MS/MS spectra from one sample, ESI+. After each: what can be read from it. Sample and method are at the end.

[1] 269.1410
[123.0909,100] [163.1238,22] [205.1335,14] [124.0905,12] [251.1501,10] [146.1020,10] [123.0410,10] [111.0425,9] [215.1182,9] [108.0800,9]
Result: Formula candidates: C15H17N4O+, score 0.08. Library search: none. RT 2.8 min.

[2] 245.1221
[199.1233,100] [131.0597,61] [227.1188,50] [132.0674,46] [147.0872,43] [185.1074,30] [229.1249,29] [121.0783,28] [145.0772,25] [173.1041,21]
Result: No confident formula. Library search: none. RT 2.8 min.

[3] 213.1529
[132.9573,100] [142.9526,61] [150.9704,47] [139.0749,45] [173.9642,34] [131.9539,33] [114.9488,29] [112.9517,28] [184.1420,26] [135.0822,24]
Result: No confident formula. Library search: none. RT 2.8 min.

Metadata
Instrument: impact
Extract: aerosol headspace collection
Material: sea spray aerosol
Method: injection 10 uL
Title: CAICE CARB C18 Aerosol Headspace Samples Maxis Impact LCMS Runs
